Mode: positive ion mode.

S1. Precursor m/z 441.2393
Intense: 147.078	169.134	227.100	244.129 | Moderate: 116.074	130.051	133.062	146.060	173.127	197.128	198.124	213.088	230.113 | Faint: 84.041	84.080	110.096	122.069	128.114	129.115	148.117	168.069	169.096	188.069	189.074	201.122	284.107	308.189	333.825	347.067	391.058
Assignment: C20H33N4O7+; most likely C20H32N4O7 as [M+H]+. No structure assigned. Estimated probability 0.80. Elutes at 70 s.
Fragment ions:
84.080: C5H10N+
110.096: C7H12N+
130.051: C5H8NO3+
133.062: C4H9N2O3+
146.060: C9H8NO+
169.096: C8H13N2O2+
169.134: C9H17N2O+
173.127: C8H17N2O2+
197.128: C10H17N2O2+
198.124: C9H16N3O2+
201.122: C9H17N2O3+
213.088: C9H13N2O4+
227.100: C5H15N4O6+
230.113: C9H16N3O4+
244.129: C10H18N3O4+ loss of C10H15NO3
308.189: C17H26NO4+ loss of C3H7N3O3

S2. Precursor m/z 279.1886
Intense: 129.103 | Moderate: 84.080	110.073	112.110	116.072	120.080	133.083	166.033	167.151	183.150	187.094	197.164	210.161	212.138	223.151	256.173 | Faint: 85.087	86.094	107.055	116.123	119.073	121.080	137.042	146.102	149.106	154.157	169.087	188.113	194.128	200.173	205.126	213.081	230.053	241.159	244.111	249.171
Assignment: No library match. No confident formula. By mass alone: 154.157 C10H20N+, 116.072 C5H10NO2+, 84.080 C5H10N+. Elutes at 154 s.

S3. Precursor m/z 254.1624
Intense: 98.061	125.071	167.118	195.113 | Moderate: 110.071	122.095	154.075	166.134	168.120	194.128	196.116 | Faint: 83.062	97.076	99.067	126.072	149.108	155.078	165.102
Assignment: Tentatively Verpacamide A, NC(N)=NCCCC1NC(=O)C2CCCN2C1=O or a related isomer (C11H19N5O2, [M+H]+). Class: Carboxylic acids and derivatives. Estimated probability 0.67. Elutes at 26 s.
Chance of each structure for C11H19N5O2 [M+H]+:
67% Verpacamide A, NC(N)=NCCCC1NC(=O)C2CCCN2C1=O
33% something else
Fragment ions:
97.076: C5H9N2+ loss of C6H11N3O2
98.061: C5H8NO+ loss of C6H12N4O
110.071: C5H8N3+ loss of C6H12N2O2
122.095: C8H12N+ loss of C3H8N4O2
125.071: C6H9N2O+ loss of C5H11N3O
166.134: C9H16N3+ loss of C2H4N2O2
167.118: C9H15N2O+ loss of C2H5N3O
194.128: C10H16N3O+ loss of CH4N2O
195.113: C10H15N2O2+ loss of CH5N3

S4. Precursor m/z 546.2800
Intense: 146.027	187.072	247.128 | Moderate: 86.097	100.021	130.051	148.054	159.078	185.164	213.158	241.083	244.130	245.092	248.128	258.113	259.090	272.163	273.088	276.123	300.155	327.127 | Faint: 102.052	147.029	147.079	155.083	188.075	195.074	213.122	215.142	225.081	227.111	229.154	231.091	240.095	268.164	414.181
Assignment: C23H40N5O10+; most likely C23H39N5O10 as [M+H]+. No structure assigned. Estimated probability 0.74. Elutes at 145 s.
Fragment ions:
86.097: C5H12N+
130.051: C5H8NO3+
155.083: C7H11N2O2+
159.078: C6H11N2O3+
185.164: C10H21N2O+
187.072: C7H11N2O4+
215.142: C15H19O+
225.081: C5H13N4O6+
227.111: C8H19O7+
229.154: C11H21N2O3+
240.095: C5H14N5O6+
241.083: C10H13N2O5+
244.130: C10H18N3O4+
245.092: C13H13N2O3+
247.128: C10H19N2O5+
248.128: C14H18NO3+
258.113: C15H16NO3+

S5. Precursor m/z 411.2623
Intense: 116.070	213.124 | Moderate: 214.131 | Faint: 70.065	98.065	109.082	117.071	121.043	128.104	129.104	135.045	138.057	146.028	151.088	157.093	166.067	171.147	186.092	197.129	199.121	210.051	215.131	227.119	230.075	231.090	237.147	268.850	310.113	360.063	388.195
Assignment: Likely CC(C)C(N)C(=O)NC(C(=O)N1CCCC1C(=O)N1CCCC1C(=O)O)C(C)C or a close isomer (C20H34N4O5, [M+H]+). Class: Polypeptides. Estimated probability 0.74. Elutes at 130 s.
Chance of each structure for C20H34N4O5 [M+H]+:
74% CC(C)C(N)C(=O)NC(C(=O)N1CCCC1C(=O)N1CCCC1C(=O)O)C(C)C
26% something else
Fragment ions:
116.070: C5H10NO2+
213.124: C10H17N2O3+ loss of C10H18N2O2
230.075: C8H12N3O5+ loss of C12H23N

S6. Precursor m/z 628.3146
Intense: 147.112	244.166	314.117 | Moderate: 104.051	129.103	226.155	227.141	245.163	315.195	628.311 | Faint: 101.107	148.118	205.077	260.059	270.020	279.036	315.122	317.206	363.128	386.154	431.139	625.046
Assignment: C27H46N7O8S+; most likely C27H45N7O8S as [M+H]+. No structure assigned. Estimated probability 0.83. Elutes at 121 s.
Chance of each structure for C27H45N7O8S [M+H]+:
16% CSCCC(NC(=O)C(C)NC(=O)C1CCC(=O)N1)C(=O)NC(C)C(=O)N1CCCC1C(=O)NC(CCCCN)C(=O)O (in silico)
84% something else
Fragment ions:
101.107: C5H13N2+
104.051: C7H6N+
129.103: C6H13N2O+
147.112: C6H15N2O2+
226.155: C11H20N3O2+
244.166: C11H22N3O3+
431.139: C15H23N6O7S+ loss of C12H23NO
628.311: C27H46N7O8S+ precursor

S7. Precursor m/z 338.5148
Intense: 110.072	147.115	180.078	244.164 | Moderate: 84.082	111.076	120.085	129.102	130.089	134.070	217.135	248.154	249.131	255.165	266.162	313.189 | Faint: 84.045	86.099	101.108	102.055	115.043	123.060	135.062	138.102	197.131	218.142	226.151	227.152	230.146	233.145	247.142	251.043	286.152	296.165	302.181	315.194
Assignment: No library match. No confident formula. By mass alone: 102.055 C4H8NO2+, 101.108 C5H13N2+, 84.082 C5H10N+, 84.045 C4H6NO+. Elutes at 151 s.

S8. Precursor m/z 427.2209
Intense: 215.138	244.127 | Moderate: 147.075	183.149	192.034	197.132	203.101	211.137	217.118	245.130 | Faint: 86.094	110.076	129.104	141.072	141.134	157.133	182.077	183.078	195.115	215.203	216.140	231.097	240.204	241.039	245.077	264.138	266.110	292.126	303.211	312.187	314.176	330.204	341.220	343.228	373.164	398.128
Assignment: Ion formula probably C19H31N4O7+. This scan alone may not settle the call. Estimated probability 0.76. Elutes at 146 s.
Fragment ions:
141.072: C11H9+
147.075: C5H11N2O3+
157.133: C8H17N2O+
182.077: C4H12N3O5+
183.078: C8H11N2O3+
183.149: C10H19N2O+
197.132: C15H17+
203.101: C8H15N2O4+
215.138: C10H19N2O3+
215.203: C13H27O2+
217.118: C9H17N2O4+
231.097: C9H15N2O5+ loss of C10H16N2O2
244.127: C10H18N3O4+ loss of C9H13NO3
245.077: C9H13N2O6+ loss of C10H18N2O
264.138: C18H18NO+ loss of CH13N3O6
330.204: C15H28N3O5+ loss of C4H3NO2
341.220: C16H29N4O4+ loss of C3H2O3

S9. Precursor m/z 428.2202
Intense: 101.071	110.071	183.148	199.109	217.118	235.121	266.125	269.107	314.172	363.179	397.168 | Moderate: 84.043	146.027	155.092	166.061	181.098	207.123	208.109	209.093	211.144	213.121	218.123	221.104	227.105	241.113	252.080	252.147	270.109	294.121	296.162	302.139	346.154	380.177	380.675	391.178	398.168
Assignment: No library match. No confident formula. By mass alone: 101.071 C4H9N2O+. Elutes at 157 s.

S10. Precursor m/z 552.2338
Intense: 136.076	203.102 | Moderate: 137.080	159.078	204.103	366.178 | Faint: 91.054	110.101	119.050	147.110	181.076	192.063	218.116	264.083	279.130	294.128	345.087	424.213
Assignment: Tentatively CC(NC(=O)C(N)CC(=O)O)C(=O)NC(Cc1ccc(O)cc1)C(=O)N1CCCC1C(=O)NC(CO)C(=O)O or a related isomer (C24H33N5O10, [M+H]+). Class: Polypeptides. Estimated probability 0.53. Elutes at 83 s.
Chance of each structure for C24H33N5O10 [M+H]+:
53% CC(NC(=O)C(N)CC(=O)O)C(=O)NC(Cc1ccc(O)cc1)C(=O)N1CCCC1C(=O)NC(CO)C(=O)O
47% something else
Fragment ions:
91.054: C7H7+
136.076: C8H10NO+
159.078: C6H11N2O3+
181.076: C12H9N2+
203.102: C8H15N2O4+

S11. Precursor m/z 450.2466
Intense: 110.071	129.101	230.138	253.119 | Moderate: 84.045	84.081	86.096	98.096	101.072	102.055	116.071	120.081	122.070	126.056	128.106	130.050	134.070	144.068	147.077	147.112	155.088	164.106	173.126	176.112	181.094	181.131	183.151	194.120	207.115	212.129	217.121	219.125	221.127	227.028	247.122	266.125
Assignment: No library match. No confident formula. By mass alone: 116.071 C5H10NO2+, 102.055 C4H8NO2+, 101.072 C4H9N2O+, 98.096 C6H12N+, 86.096 C5H12N+, 84.081 C5H10N+, 84.045 C4H6NO+. Elutes at 156 s.

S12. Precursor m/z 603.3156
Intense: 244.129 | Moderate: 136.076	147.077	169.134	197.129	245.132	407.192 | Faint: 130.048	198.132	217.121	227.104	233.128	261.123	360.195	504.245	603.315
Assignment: Likely CC(C)C(N)C(=O)N1CCCC1C(=O)NC(Cc1ccc(O)cc1)C(=O)N1CCCC1C(=O)NC(CCC(N)=O)C(=O)O or a close isomer (C29H42N6O8, [M+H]+). Class: Polypeptides. Estimated probability 0.78. Elutes at 158 s.
Chance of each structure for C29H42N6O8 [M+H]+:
78% CC(C)C(N)C(=O)N1CCCC1C(=O)NC(Cc1ccc(O)cc1)C(=O)N1CCCC1C(=O)NC(CCC(N)=O)C(=O)O
22% something else
Fragment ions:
136.076: C8H10NO+
147.077: C5H11N2O3+
169.134: C9H17N2O+
197.129: C10H17N2O2+
233.128: C13H17N2O2+
244.129: C10H18N3O4+
261.123: C14H17N2O3+
504.245: C24H34N5O7+ loss of C5H9NO
603.315: C29H43N6O8+ precursor

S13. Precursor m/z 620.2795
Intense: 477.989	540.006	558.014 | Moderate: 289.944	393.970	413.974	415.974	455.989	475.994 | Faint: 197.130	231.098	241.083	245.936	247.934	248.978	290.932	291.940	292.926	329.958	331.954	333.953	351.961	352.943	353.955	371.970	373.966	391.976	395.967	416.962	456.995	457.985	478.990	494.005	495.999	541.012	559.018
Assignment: Composition C25H42N5O13+; not identified further. This scan alone may not settle the call. Some main peaks are unassigned, so the spectrum may be mixed. Elutes at 48 s.

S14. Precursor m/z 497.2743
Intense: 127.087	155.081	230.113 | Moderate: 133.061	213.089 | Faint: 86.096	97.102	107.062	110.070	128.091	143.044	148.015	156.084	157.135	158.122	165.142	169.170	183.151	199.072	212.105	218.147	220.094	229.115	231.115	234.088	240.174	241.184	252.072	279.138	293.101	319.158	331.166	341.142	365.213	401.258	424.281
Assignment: Tentatively CCC(C)C(NC(=O)C1CCCN1C(=O)CN)C(=O)N1CCCC1C(=O)NC(CC(N)=O)C(=O)O or a related isomer (C22H36N6O7, [M+H]+). Class: Polypeptides. Estimated probability 0.52. Elutes at 147 s.
Chance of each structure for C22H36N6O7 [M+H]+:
30% CCC(C)C(NC(=O)C1CCCN1C(=O)CN)C(=O)N1CCCC1C(=O)NC(CC(N)=O)C(=O)O
10% CC(C)CC(NC(=O)C1CCCN1C(=O)CN)C(=O)N1CCCC1C(=O)NC(CC(N)=O)C(=O)O (in silico)
60% something else
Fragment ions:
127.087: C6H11N2O+
133.061: C4H9N2O3+
155.081: C7H11N2O2+
230.113: C9H16N3O4+
240.174: C17H22N+

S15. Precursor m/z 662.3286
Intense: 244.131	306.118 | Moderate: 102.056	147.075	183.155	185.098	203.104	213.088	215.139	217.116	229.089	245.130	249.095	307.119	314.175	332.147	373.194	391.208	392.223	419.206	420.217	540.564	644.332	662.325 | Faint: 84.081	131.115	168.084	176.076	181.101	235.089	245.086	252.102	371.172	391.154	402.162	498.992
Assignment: C29H44N9O9+; most likely C29H43N9O9 as [M+H]+. No structure assigned. Class: Polypeptides. This scan alone may not settle the call. Estimated probability 0.90. Elutes at 154 s.
Chance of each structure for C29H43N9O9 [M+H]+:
9% CC(C)CC(NC(=O)CNC(=O)C(Cc1cnc[nH]1)NC(=O)C1CCC(=O)N1)C(=O)N1CCCC1C(=O)NC(CCC(N)=O)C(=O)O (in silico)
7% CCC(C)C(NC(=O)CNC(=O)C(Cc1cnc[nH]1)NC(=O)C1CCC(=O)N1)C(=O)N1CCCC1C(=O)NC(CCC(N)=O)C(=O)O (in silico)
84% something else
Fragment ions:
84.081: C5H10N+
102.056: C4H8NO2+
181.101: C14H13+
215.139: C10H19N2O3+
662.325: C29H44N9O9+ precursor

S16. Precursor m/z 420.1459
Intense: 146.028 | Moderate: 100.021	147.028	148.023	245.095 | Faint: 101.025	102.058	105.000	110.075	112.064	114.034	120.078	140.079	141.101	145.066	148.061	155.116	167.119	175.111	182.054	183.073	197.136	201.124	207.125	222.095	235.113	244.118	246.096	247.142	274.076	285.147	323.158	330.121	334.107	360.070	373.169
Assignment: C16H26N3O8S+; most likely C16H25N3O8S as [M+H]+. No structure assigned. Estimated probability 0.77. Elutes at 148 s.
Fragment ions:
100.021: C4H6NS+
105.000: C3H5O2S+
141.101: C7H13N2O+
146.028: C5H8NO2S+
148.061: C5H10NO4+
167.119: C9H15N2O+
201.124: C9H17N2O3+

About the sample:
MS platform: maXis
Run details: treatment: Glycocholic acid; time: 6 h; setting: bioreactor
Study: Bile Acid Bioreactor Samples
Accession: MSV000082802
